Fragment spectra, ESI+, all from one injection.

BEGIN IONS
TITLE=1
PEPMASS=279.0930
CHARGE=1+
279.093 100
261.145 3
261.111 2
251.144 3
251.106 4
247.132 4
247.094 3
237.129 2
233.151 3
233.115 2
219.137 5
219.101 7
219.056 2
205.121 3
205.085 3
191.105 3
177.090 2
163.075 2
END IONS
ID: No confident formula. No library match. Elutes at 442 s.

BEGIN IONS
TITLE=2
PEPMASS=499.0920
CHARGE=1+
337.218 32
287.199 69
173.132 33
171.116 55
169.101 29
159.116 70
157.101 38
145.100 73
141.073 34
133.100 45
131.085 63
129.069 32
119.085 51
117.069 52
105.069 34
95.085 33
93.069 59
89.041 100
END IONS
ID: By mass alone: 173.132 C13H17+, 171.116 C13H15+, 169.101 C13H13+, 159.116 C12H15+, 157.101 C12H13+, 145.100 C11H13+, 133.100 C10H13+, 131.085 C10H11+, 119.085 C9H11+, 117.069 C9H9+, 105.069 C8H9+, 95.085 C7H11+, 93.069 C7H9+. No confident formula. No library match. Elutes at 444 s.

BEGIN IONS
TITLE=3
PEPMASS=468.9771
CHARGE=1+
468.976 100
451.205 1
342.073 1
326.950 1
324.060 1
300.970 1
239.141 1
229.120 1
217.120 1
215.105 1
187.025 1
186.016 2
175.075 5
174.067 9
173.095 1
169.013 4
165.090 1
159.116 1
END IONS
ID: By mass alone: 165.090 C10H13O2+, 159.116 C12H15+. No confident formula. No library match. Elutes at 446 s.

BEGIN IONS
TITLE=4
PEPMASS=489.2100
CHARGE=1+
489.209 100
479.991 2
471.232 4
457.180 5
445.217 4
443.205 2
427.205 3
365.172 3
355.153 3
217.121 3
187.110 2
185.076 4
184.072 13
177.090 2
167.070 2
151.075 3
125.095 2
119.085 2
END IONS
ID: Neutral losses: CO2 to 445.217. By mass alone: 151.075 C9H11O2+, 125.095 C8H13O+, 119.085 C9H11+. No confident formula. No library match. Elutes at 448 s.

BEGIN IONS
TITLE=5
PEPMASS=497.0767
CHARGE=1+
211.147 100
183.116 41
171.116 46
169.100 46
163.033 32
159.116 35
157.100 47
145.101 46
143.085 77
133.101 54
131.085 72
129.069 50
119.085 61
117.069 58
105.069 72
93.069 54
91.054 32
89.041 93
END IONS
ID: By mass alone: 171.116 C13H15+, 169.100 C13H13+, 159.116 C12H15+, 157.100 C12H13+, 145.101 C11H13+, 143.085 C11H11+, 133.101 C10H13+, 131.085 C10H11+, 129.069 C10H9+, 119.085 C9H11+, 117.069 C9H9+, 105.069 C8H9+, 93.069 C7H9+, 91.054 C7H7+. No confident formula. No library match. Elutes at 451 s.

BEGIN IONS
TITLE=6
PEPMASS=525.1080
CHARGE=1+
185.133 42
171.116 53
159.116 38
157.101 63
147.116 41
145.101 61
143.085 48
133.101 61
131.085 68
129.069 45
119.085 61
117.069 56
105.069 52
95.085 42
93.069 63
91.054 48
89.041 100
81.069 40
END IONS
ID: By mass alone: 171.116 C13H15+, 159.116 C12H15+, 157.101 C12H13+, 147.116 C11H15+, 145.101 C11H13+, 143.085 C11H11+, 133.101 C10H13+, 131.085 C10H11+, 129.069 C10H9+, 119.085 C9H11+, 117.069 C9H9+, 105.069 C8H9+, 95.085 C7H11+, 93.069 C7H9+, 91.054 C7H7+, 81.069 C6H9+. No confident formula. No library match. Elutes at 475 s.

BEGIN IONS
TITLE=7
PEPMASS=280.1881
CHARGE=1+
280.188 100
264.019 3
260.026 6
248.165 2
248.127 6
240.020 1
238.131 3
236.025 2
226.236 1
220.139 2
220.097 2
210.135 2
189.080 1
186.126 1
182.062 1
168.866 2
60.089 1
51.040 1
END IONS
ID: Ion formula C14H27NNaO3+; adduct and structure open. Another ion of the same compound would help confirm this. Elutes at 479 s.

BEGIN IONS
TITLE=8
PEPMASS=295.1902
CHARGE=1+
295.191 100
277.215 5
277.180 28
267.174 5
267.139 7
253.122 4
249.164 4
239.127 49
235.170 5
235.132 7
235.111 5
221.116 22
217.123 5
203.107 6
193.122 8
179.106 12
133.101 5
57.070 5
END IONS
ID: Neutral losses: C4H8 to 239.127. By mass alone: 133.101 C10H13+, 57.070 C4H9+. No confident formula. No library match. Elutes at 481 s.

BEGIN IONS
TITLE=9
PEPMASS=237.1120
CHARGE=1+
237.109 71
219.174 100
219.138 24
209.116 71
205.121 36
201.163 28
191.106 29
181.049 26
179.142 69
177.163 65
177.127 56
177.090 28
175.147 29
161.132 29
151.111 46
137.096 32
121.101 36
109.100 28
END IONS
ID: Ion formula C13H17O4+; adduct and structure open. Elutes at 486 s.
Peaks:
  109.100 C8H13+ (loss of C5H4O4)
  121.101 C9H13+ (loss of C4H4O4)
  137.096 C9H13O+ (loss of C4H4O3)
  151.111 C10H15O+ (loss of C3H2O3)
  177.090 C11H13O2+ (loss of C2H4O2)
  181.049 C9H9O4+ (loss of C4H8)
  191.106 C12H15O2+ (loss of CH2O2)
  209.116 C12H17O3+ (loss of CO)
  237.109 C13H17O4+ precursor

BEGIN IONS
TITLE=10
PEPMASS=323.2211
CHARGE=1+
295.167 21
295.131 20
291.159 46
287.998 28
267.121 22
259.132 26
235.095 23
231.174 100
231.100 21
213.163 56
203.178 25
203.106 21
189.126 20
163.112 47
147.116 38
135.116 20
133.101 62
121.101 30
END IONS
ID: Ion formula probably C19H31O4+. Elutes at 493 s.
Peaks:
  121.101 C9H13+
  133.101 C10H13+ (loss of C9H18O4)
  135.116 C10H15+ (loss of C9H16O4)
  147.116 C11H15+ (loss of C8H16O4)
  163.112 C11H15O+ (loss of C8H16O3)
  189.126 C13H17O+ (loss of C6H14O3)
  203.178 C15H23+ (loss of C4H8O4)
  213.163 C16H21+ (loss of C3H10O4)
  231.174 C16H23O+ (loss of C3H8O3)

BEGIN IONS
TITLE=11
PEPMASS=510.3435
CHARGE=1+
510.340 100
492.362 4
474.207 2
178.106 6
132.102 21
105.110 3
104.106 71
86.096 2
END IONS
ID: [M+H]+ of C28H47NO7; probably LDGCC 18:4, CCC=CCC=CCC=CCC=CCCCCC(=O)OCC(O)COC(OCC[N+](C)(C)C)C(=O)[O-] or a near isomer. Class: Fatty Acyls. Elutes at 500 s.
Peaks:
  104.106 C5H14NO+
  132.102 C6H14NO2+
  178.106 C7H16NO4+
  510.340 C28H48NO7+ precursor
Structure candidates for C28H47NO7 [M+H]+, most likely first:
  0.76 LDGCC 18:4, CCC=CCC=CCC=CCC=CCCCCC(=O)OCC(O)COC(OCC[N+](C)(C)C)C(=O)[O-]
  0.24 not listed

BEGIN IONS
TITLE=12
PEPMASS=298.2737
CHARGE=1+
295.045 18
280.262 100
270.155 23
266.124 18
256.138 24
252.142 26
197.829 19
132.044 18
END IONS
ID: Ion formula C18H36NO2+; adduct and structure open. Elutes at 502 s.

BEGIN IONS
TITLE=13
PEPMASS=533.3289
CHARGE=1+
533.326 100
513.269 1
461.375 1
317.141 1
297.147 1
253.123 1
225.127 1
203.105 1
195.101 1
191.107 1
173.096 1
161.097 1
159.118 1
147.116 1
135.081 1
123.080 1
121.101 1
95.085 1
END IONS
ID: Ion formula probably C25H50NaO10+. Another ion of the same compound would help confirm this. Elutes at 503 s.

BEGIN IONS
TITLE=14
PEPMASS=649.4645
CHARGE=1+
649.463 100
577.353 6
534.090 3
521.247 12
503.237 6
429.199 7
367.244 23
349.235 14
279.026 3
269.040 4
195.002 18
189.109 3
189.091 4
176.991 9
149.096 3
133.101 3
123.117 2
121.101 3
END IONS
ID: By mass alone: 149.096 C10H13O+, 121.101 C9H13+. No confident formula. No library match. Elutes at 509 s.

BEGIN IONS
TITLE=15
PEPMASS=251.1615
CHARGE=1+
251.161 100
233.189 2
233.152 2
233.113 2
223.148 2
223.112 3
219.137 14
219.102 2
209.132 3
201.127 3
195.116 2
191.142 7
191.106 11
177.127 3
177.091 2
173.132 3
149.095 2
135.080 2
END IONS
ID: Ion formula C13H24NaO3+; adduct and structure open. Another ion of the same compound would help confirm this. Elutes at 510 s.

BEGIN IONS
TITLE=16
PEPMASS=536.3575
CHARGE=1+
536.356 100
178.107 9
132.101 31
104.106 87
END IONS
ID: Ion formula probably C30H50NO7+. This scan alone may not settle the call. Elutes at 516 s.
Peaks:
  104.106 C5H14NO+
  132.101 C6H14NO2+
  178.107 C7H16NO4+
  536.356 C30H50NO7+ precursor

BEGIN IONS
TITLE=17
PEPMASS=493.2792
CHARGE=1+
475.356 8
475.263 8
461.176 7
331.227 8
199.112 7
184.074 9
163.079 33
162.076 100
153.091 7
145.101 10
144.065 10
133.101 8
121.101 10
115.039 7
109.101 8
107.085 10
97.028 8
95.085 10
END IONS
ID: Ion formula C27H41O8+; adduct and structure open. Elutes at 518 s.

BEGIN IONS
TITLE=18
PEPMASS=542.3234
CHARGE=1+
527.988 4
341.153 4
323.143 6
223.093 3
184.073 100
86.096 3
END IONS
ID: Likely formula C28H48NO7P ([M+H]+, ion C28H49NO7P+). Class: Glycerophospholipids. Elutes at 519 s.
Peaks:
  184.073 C5H15NO4P+

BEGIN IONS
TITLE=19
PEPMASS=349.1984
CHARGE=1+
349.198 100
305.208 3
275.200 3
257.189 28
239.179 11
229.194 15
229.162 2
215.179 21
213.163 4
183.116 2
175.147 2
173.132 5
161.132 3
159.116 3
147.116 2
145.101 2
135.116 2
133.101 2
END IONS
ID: Ion formula probably C18H30NaO5+. This scan alone may not settle the call. Elutes at 521 s.
Peaks:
  133.101 C10H13+
  135.116 C10H15+
  145.101 C11H13+
  147.116 C11H15+
  159.116 C12H15+ (loss of C6H15NaO5)
  161.132 C12H17+ (loss of C6H13NaO5)
  173.132 C13H17+ (loss of C5H13NaO5)
  175.147 C13H19+ (loss of C5H11NaO5)
  183.116 C14H15+ (loss of C4H15NaO5)
  213.163 C16H21+ (loss of C2H9NaO5)
  215.179 C16H23+ (loss of C2H7NaO5)
  229.194 C17H25+ (loss of CH5NaO5)
  257.189 C18H25O+ (loss of H5NaO4)
  275.200 C18H27O2+ (loss of H3NaO3)
  305.208 C17H30NaO3+ (loss of CO2)
  349.198 C18H30NaO5+ precursor

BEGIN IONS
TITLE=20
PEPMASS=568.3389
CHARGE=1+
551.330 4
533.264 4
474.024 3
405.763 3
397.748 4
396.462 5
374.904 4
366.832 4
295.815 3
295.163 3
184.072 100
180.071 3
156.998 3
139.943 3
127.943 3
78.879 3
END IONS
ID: Tentatively the lipid LPC 22:6 (C30H50NO7P, [M+H]+). Elutes at 537 s.
Peaks:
  184.072 C5H15NO4P+

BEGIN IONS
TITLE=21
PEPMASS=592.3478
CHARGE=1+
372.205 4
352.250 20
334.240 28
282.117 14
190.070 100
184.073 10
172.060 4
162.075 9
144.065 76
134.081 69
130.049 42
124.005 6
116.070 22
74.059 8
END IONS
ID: By mass alone: 162.075 C6H12NO4+, 144.065 C6H10NO3+, 134.081 C5H12NO3+, 130.049 C5H8NO3+, 116.070 C5H10NO2+, 74.059 C3H8NO+. No confident formula. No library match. Elutes at 541 s.

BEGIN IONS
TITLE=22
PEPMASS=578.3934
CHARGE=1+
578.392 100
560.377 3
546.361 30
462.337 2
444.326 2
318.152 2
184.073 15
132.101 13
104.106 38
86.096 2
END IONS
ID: By mass alone: 132.101 C6H14NO2+, 104.106 C5H14NO+. No confident formula. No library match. Elutes at 548 s.

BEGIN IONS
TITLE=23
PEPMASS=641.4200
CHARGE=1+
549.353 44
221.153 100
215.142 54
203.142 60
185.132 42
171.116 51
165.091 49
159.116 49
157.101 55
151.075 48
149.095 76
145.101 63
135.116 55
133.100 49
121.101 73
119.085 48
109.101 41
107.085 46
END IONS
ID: Likely formula C42H56O5 ([M+H]+, ion C42H57O5+). This scan alone may not settle the call. Elutes at 550 s.
Peaks:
  107.085 C8H11+
  109.101 C8H13+
  119.085 C9H11+
  121.101 C9H13+
  133.100 C10H13+
  135.116 C10H15+
  145.101 C11H13+
  149.095 C10H13O+
  151.075 C9H11O2+
  157.101 C12H13+
  159.116 C12H15+
  165.091 C10H13O2+
  171.116 C13H15+
  185.132 C14H17+
  203.142 C14H19O+
  215.142 C15H19O+
  221.153 C14H21O2+
Structure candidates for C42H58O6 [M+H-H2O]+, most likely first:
  0.18 Fucoxanthin, CC(=O)OC1CC(C)(C)C(=C=CC(C)=CC=CC(C)=CC=CC=C(C)C=CC=C(C)C(=O)CC23OC2(C)CC(O)CC3(C)C)C(C)(O)C1
  0.82 not listed

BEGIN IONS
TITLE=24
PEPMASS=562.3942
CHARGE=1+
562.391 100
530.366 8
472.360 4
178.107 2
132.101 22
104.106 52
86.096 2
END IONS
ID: Ion formula probably C27H57NNaO9+. Another ion of the same compound would help confirm this. Elutes at 553 s.
Peaks:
  86.096 C5H12N+
  104.106 C5H14NO+
  132.101 C6H14NO2+
  530.366 C26H53NNaO8+ (loss of CH4O)
  562.391 C27H57NNaO9+ precursor

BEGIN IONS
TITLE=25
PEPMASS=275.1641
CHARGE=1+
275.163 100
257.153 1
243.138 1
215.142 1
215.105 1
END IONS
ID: Likely formula C17H22O3 ([M+H]+, ion C17H23O3+). Elutes at 560 s.
Peaks:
  215.105 C14H15O2+ (loss of C3H8O)
  215.142 C15H19O+ (loss of C2H4O2)
  243.138 C16H19O2+ (loss of CH4O)
  257.153 C17H21O2+ (loss of H2O)
  275.163 C17H23O3+ precursor
Structure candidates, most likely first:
  0.07 COCC1=Cc2c(C)c(O)c(C)c(C)c2OC12CCC2 as [M+H]+
  0.03 Guignardone H, C=C(C)C1CCC2(C)OC3=C(CC12)C(=O)C(OC)CC3O as [M+H-H2O]+
  0.90 not listed

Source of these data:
Source given for the study: environmental samples
Acquired on: LTQ Orbitrap Elite
Sample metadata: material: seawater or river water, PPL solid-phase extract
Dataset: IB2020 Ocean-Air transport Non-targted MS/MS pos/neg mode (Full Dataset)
